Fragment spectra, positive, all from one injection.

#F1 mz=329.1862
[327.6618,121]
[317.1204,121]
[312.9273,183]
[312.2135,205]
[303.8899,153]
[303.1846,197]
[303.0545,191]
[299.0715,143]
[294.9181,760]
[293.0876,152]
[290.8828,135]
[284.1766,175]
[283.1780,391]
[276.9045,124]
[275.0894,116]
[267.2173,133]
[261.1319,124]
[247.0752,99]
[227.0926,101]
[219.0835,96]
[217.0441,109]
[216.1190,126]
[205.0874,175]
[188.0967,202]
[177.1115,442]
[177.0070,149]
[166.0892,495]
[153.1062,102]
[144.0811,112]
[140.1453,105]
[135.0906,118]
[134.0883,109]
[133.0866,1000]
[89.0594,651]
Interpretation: Ion formula probably C19H25N2O3+. A better scan would help confirm this. Some main peaks are unassigned, so the spectrum may be mixed. Retention 183 s.

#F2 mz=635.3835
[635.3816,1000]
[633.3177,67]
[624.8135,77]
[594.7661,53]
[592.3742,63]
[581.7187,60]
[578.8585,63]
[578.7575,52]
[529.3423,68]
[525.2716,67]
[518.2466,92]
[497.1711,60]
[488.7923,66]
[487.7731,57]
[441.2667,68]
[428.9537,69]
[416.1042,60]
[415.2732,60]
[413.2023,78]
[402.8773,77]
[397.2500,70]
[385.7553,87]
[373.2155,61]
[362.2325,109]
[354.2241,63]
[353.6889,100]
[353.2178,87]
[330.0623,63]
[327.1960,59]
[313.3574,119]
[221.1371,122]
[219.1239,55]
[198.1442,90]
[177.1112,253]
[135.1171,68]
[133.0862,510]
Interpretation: [M+H]+ of C28H58O15, probably HO-PEG14-OH, OCCOCCOCCOCCOCCOCCOCCOCCOCCOCCOCCOCCOCCOCCO. Retention 183 s.

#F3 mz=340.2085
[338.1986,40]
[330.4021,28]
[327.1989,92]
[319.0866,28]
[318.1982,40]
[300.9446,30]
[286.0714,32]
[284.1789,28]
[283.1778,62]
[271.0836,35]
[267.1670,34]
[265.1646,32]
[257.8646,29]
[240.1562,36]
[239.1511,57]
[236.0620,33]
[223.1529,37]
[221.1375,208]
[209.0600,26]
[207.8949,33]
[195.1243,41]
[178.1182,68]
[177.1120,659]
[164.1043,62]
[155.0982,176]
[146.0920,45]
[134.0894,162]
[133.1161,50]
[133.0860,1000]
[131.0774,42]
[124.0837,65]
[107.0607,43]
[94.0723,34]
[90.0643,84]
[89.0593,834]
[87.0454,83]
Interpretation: Low-mass fragments fit 89.0593 C4H9O2+, 87.0454 C4H7O2+. Possible markers: 89.0593 (polyethylene glycol unit). Retention 186 s.

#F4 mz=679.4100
[679.4116,1000] = C30H63O16+ precursor
[635.3910,36] = C28H59O15+ (loss of C2H4O)
[591.3690,45]
[537.2926,26]
[529.3204,41] = C24H49O12+
[522.6736,21]
[504.3001,22]
[495.6838,25]
[481.0565,22]
[475.7363,29]
[470.8048,23]
[466.8626,32]
[459.7885,21]
[441.2679,54] = C20H41O10+
[415.2509,26] = C18H39O10+
[397.2487,67]
[371.2142,22]
[353.2100,25] = C23H29O3+
[327.8550,31]
[327.3256,32] = C21H43O2+
[327.2076,53] = C25H27+
[310.1896,22]
[309.1943,81] = C14H29O7+
[283.1750,38] = C12H27O7+
[265.1932,30] = C20H25+
[265.1620,47]
[222.1449,34]
[221.1350,74] = C17H17+
[178.1172,28]
[177.1119,182] = C8H17O4+
[175.0933,43]
[134.0901,30]
[133.0852,304] = C6H13O3+
[107.0668,46]
[89.0589,131] = C4H9O2+
[87.0440,34] = C4H7O2+
Interpretation: Tentatively HO-PEG15-OH, OCCOCCOCCOCCOCCOCCOCCOCCOCCOCCOCCOCCOCCOCCOCCO (C30H62O16, [M+H]+). Class: Organooxygen compounds. Retention 186 s.
Possible structures for C30H62O16 [M+H]+ (probability): HO-PEG15-OH, OCCOCCOCCOCCOCCOCCOCCOCCOCCOCCOCCOCCOCCOCCOCCO 65% | something else 35%

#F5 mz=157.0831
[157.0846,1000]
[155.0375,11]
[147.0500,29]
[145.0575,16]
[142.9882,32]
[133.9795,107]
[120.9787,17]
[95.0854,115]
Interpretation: Reads as inorganic or metal-containing ion. A better scan would help confirm this. Retention 188 s.

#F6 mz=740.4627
[740.4668,1000] = C32H70NO17+ precursor
[736.4595,9]
[725.4490,22]
[724.4387,60] = C31H66NO17+ (loss of CH4)
[723.4387,169] = C32H67O17+ (loss of NH3)
[703.0655,9]
[699.2679,9]
[686.3724,11]
[679.4259,13]
[678.7325,9]
[669.7860,11]
[567.7801,9]
[563.1353,12]
[553.9968,9]
[549.8331,9]
[539.8968,11]
[535.8283,9]
[526.5438,12]
[483.9830,14]
[459.3155,9]
[441.2828,11]
[437.9165,10]
[431.1734,11]
[381.3625,8]
[285.1872,9] = C19H25O2+
[285.0673,9]
[221.1415,24]
[179.1258,8]
[177.1136,50] = C8H17O4+
[175.0939,16]
[159.1070,8]
[133.0863,159] = C6H13O3+
[131.0668,9]
[117.0313,9]
[89.0605,39] = C4H9O2+
[87.0419,20]
Interpretation: Ion formula probably C32H70NO17+. Retention 190 s.

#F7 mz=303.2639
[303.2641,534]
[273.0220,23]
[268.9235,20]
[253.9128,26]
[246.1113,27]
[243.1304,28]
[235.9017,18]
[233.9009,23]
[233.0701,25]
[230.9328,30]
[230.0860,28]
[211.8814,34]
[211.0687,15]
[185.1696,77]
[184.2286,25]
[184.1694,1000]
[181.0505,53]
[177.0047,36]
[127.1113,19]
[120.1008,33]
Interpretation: Ranked ion formulas (unconfirmed): C16H35N2O3+ 0.11. Retention 190 s.

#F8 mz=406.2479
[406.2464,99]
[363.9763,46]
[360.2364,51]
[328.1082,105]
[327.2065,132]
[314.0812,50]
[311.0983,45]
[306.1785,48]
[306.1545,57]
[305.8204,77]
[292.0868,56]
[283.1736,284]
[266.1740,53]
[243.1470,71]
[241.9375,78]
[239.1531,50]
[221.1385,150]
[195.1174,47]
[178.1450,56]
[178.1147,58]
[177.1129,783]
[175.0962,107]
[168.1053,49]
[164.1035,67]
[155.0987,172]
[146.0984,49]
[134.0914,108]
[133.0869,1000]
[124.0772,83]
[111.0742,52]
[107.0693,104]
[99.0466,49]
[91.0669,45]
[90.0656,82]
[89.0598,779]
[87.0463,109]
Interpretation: Low-mass fragments fit 107.0693 C4H11O3+, 89.0598 C4H9O2+. Possible markers: 89.0598 (polyethylene glycol unit). Retention 197 s.

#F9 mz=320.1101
[320.1094,152] = C14H19NNaO6+ precursor
[310.9385,10]
[310.0921,17]
[301.1406,11]
[298.1244,34]
[290.8964,17]
[280.9673,12]
[277.1224,192]
[276.1881,19]
[276.1204,1000] = C13H19NNaO4+ (loss of CO2)
[275.6986,12]
[272.8782,10]
[235.0731,12]
[233.0680,18]
[229.1228,10]
[208.0985,12]
[180.1001,19]
[171.0608,12]
[156.1046,14]
Interpretation: Ion formula probably C14H19NNaO6+. Another ion of the same compound would help confirm this. Retention 197 s.

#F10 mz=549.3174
[547.3692,68]
[538.3128,65]
[527.3288,67]
[508.8794,80]
[480.5490,64]
[465.8188,71]
[453.2269,65]
[450.2980,60]
[443.4214,69]
[437.4963,76]
[421.1137,89]
[413.9359,66]
[374.4508,70]
[371.2248,66] = C16H35O9+
[337.1702,73]
[331.1811,62]
[327.1999,60] = C14H31O8+
[305.1478,89]
[283.1716,145] = C19H23O2+
[267.1542,89]
[262.8725,60]
[254.1727,64]
[254.1409,73]
[252.1675,138]
[251.0830,129]
[232.1286,173]
[221.1403,132] = C10H21O5+
[210.1156,84]
[188.1026,165]
[177.1120,649] = C8H17O4+
[166.0884,198]
[133.0869,1000] = C6H13O3+
[117.0912,86] = C6H13O2+
[113.0624,95]
[107.0676,64]
[89.0597,404] = C4H9O2+
Interpretation: Ion formula probably C23H49O14+. A better scan would help confirm this. Retention 213 s.
Possible structures for C23H48O14 [M+H]+ (probability): OCCOCCOCCOCCOCCOC(CO)(CO)OCCOCCOCCOCCOCCO 25% | something else 75%

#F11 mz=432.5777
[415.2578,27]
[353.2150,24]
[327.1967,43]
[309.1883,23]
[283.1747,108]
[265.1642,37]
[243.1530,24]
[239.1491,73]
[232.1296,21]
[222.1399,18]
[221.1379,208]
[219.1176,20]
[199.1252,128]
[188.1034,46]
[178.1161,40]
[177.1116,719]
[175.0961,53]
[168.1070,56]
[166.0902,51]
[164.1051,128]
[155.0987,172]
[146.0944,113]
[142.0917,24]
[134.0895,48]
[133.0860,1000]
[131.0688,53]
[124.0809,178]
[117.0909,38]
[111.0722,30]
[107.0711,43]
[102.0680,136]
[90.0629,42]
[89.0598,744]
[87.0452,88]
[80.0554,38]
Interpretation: Low-mass fragments fit 89.0598 C4H9O2+, 87.0452 C4H7O2+. Possible markers: 89.0598 (polyethylene glycol unit). Retention 221 s.

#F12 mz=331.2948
[331.2952,847] = C18H39N2O3+ precursor
[213.2050,124]
[212.2007,1000] = C13H26NO+
[155.1427,19]
[120.1017,22]
Interpretation: Tentatively CCCCCCCCCC(=O)NCCC[N+](C)(C)CC(O)CO (C18H39N2O3, [M]+). Retention 232 s.
Possible structures for C18H39N2O3 [M]+ (probability): CCCCCCCCCC(=O)NCCC[N+](C)(C)CC(O)CO 51% | something else 49%

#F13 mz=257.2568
[257.2585,1000] = C15H33N2O+ precursor
[254.8802,9]
[252.9617,28]
[239.2349,9]
[239.1540,39]
[238.9527,16]
[236.1003,12]
[214.2017,8]
[213.2079,39]
[212.2015,551] = C13H26NO+ (loss of C2H7N)
[196.9471,7]
[186.1730,27]
[185.1728,42]
[184.1689,339] = C11H22NO+ (loss of C4H11N)
[161.1760,15]
[147.1478,12]
[133.1136,9]
[133.0875,24]
[127.1149,22]
[126.9812,8]
[125.9338,16]
[103.1262,15]
[102.0933,70] = C5H12NO+
Interpretation: Ion formula probably C15H33N2O+. Retention 241 s.

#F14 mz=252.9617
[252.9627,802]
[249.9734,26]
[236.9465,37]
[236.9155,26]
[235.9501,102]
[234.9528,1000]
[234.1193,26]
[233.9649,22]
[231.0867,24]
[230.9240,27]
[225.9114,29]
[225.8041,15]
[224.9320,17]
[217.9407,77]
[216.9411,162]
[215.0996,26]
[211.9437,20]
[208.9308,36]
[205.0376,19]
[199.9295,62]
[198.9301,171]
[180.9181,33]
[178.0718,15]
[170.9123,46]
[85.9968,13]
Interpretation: Reads as inorganic or metal-containing ion. Retention 243 s.

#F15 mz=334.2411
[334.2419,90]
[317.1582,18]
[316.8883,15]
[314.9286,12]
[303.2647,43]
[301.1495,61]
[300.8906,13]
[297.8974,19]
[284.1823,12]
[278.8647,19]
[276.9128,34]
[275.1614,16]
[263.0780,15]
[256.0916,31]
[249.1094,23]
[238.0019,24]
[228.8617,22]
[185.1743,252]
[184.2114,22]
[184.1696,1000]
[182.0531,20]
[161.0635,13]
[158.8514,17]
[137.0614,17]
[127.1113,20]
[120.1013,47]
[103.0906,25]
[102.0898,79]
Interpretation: Ranked ion formulas (unconfirmed): C20H32NO3+ 0.15. Retention 244 s.

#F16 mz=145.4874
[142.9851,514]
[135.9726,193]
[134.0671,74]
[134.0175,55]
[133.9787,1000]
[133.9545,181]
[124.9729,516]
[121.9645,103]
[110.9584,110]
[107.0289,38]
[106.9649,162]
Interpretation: Reads as inorganic or metal-containing ion. Retention 244 s.

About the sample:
Sample origin: Homo sapiens
MS platform: maXis
Method: C18 reverse phase, ESI positive, maXis
Material: facial skin swab
Extract: ethanol-water 1:1
Clinical group: healthy
Title: Shiseido skin samples
